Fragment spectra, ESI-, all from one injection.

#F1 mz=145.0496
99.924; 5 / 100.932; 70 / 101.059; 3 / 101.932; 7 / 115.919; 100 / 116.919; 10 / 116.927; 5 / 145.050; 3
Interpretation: Likely inorganic or metal-containing ion. Confidence 0.80. The spectrum may be mixed. Retention 1061 s. Collision energy 21.5.

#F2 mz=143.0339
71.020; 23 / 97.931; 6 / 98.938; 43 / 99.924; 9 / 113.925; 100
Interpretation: Likely inorganic or metal-containing ion. Confidence 0.80. The spectrum may be mixed. Retention 1062 s. Collision energy 21.5.

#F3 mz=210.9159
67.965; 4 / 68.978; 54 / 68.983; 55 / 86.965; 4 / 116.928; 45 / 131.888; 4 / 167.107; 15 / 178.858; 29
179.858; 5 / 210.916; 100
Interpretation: Likely inorganic or metal-containing ion. Confidence 0.80. Retention 1062 s. Collision energy 21.5.

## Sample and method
Source: Solanum lycopersicum
Mass spectrometer: Thermo Q Exactive Plus Orbitrap
Study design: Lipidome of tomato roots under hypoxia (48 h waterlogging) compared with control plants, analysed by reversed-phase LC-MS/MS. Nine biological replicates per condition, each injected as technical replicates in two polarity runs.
Material: roots
Method: C30 reversed phase, negative mode
Extract: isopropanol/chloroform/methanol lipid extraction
Treatment: hypoxia (48 h waterlogging)
Strain: Moneymaker
Project: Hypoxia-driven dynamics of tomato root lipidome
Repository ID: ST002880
